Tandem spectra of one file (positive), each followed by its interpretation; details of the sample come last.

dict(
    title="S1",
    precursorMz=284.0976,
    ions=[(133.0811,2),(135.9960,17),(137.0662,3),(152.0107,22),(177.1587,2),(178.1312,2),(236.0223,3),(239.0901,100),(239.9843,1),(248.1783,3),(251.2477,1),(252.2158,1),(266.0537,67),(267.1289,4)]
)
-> Composition C10H14N5O5+; not identified further. A better scan would help confirm this. Elutes at 3.2 min.

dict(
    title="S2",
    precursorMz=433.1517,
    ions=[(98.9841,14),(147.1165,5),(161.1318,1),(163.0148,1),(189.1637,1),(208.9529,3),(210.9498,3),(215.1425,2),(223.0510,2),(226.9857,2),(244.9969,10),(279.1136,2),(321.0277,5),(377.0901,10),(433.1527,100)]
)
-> Mass differences fit C4H8 to 377.0901. By mass alone: 147.1165 C11H15+. Elutes at 3.2 min.

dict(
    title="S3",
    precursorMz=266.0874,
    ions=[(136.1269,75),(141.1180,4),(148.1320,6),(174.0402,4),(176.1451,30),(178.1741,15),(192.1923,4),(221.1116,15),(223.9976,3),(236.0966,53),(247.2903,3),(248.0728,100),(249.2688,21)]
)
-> Composition C10H12N5O4+; not identified further. A better scan would help confirm this. Much of the strong signal is not assigned to this ion. Elutes at 3.3 min.

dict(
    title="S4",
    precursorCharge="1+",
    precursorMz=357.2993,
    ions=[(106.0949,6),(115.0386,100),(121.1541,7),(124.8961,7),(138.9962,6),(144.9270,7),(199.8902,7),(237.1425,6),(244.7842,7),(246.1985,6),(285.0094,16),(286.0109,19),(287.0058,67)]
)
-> Ion formula probably C21H41O4+. Elutes at 3.6 min.

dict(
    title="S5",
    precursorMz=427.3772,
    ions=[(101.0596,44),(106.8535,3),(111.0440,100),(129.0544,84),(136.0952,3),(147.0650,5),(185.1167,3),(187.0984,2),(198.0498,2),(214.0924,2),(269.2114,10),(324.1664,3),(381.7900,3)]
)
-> C26H51O4+; most likely C26H50O4 as [M+H]+. No structure assigned. Likely class: Fatty Acyls. Elutes at 3.7 min.
Possible structures for C26H50O4 [M+H]+ (probability): bis(8-methylnonyl) hexanedioate, CC(C)CCCCCCCOC(=O)CCCCC(=O)OCCCCCCCC(C)C: 21% | didecyl hexanedioate, CCCCCCCCCCOC(=O)CCCCC(=O)OCCCCCCCCCC: 8% | bis(5-methyl-2-propan-2-ylhexyl) hexanedioate, CC(C)CCC(COC(=O)CCCCC(=O)OCC(CCC(C)C)C(C)C)C(C)C: 3% | not listed: 68%
Fragment ions: 101.0596: C5H9O2+ | 111.0440: C6H7O2+ | 129.0544: C6H9O3+ | 147.0650: C6H11O4+ | 269.2114: C16H29O3+ (C10H22O lost)

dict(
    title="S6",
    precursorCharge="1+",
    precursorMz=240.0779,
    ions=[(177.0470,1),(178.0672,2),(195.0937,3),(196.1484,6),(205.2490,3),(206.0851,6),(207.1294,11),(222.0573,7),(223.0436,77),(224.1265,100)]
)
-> Composition C12H15ClNO2+; not identified further. A better scan would help confirm this. Much of the strong signal is not assigned to this ion. Elutes at 4.0 min.

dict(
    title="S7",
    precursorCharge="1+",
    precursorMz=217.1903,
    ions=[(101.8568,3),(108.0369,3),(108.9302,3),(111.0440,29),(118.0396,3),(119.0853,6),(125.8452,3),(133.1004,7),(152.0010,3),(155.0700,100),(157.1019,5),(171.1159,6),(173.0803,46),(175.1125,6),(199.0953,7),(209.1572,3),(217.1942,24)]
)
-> Not annotated. Elutes at 4.0 min.

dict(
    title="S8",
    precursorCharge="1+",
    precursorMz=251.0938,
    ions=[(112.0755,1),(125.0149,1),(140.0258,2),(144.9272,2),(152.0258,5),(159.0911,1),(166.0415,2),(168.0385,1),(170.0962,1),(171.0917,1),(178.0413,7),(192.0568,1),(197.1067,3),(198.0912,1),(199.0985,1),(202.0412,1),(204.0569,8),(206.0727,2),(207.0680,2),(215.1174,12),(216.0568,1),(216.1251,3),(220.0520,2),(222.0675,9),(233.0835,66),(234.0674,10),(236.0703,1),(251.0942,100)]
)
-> C13H16ClN2O+; most likely C13H15ClN2O as [M+H]+. No structure assigned. Elutes at 4.2 min.
Fragment ions: 152.0258: C8H7ClN+ (C5H9NO lost) | 178.0413: C10H9ClN+ (C3H7NO lost) | 197.1067: C13H13N2+ (H3ClO lost) | 204.0569: C12H11ClN+ (CH5NO lost) | 215.1174: C13H15N2O+ (HCl lost) | 222.0675: C12H13ClNO+ (CH3N lost) | 233.0835: C13H14ClN2+ (H2O lost) | 234.0674: C13H13ClNO+ (NH3 lost) | 251.0942: C13H16ClN2O+ precursor

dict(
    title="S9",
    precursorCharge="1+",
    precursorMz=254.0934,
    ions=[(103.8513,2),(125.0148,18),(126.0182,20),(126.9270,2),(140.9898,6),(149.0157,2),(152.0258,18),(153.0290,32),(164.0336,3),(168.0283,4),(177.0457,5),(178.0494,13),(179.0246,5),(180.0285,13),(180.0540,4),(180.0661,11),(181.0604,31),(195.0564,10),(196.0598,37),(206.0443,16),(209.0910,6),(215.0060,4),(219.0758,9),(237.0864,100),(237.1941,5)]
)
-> Composition C13H17ClNO2+; not identified further. A better scan would help confirm this. Much of the strong signal is not assigned to this ion. Elutes at 4.3 min.

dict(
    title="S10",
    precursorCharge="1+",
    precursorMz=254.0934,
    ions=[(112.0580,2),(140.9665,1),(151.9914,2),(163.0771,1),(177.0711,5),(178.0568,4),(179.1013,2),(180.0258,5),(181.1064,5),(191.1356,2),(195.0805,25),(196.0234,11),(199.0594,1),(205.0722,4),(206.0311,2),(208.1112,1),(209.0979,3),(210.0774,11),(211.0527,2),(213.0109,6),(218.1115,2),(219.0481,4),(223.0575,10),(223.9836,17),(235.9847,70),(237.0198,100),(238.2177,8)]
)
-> Composition C13H17ClNO2+; not identified further. A better scan would help confirm this. Much of the strong signal is not assigned to this ion. Elutes at 4.3 min.

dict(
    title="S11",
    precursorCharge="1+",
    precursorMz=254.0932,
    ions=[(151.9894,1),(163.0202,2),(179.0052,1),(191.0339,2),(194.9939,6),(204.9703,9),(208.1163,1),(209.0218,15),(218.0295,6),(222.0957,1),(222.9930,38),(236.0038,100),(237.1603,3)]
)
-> Composition C13H17ClNO2+; not identified further. A better scan would help confirm this. Much of the strong signal is not assigned to this ion. Elutes at 4.6 min.

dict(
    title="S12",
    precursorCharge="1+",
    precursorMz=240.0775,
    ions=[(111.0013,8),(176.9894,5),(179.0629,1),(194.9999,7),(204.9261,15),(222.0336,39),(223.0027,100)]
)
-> Composition C12H15ClNO2+; not identified further. A better scan would help confirm this. Much of the strong signal is not assigned to this ion. Elutes at 4.6 min.

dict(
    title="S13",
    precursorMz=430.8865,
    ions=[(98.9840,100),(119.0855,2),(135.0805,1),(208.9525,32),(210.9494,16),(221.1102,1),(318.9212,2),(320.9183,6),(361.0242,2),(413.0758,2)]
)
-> Likely inorganic or metal-containing ion. Elutes at 4.8 min.

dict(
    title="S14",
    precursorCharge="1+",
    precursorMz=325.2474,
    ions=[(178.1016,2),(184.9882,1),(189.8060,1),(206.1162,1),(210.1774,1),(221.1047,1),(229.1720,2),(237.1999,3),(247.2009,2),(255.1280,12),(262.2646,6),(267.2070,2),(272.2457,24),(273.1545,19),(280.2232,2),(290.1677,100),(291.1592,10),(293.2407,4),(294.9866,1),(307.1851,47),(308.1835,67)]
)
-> Ion formula probably C18H33N2O3+. Another ion of the same compound would help confirm this. Much of the strong signal is not assigned to this ion. Elutes at 5.0 min.

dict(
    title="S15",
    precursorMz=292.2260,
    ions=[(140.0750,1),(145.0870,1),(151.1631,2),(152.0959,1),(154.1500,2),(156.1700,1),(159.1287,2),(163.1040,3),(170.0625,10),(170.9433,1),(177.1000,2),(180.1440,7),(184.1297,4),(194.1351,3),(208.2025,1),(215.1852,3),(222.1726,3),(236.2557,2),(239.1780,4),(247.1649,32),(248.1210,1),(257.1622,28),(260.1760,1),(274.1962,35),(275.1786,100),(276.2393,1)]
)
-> Ion formula probably C18H30NO2+. Much of the strong signal is not assigned to this ion. Elutes at 5.2 min.

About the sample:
Source: Mus musculus
Acquired on: LTQ Orbitrap Velos
Sample: strain: C57BL/6J; treatment: wild-type West Nile virus; material: brain cortex; extract: MPLEx chloroform/methanol, lipid phase; method: LC-MS/MS lipidomics, positive mode, C18 150 mm; time: 1 days
Title: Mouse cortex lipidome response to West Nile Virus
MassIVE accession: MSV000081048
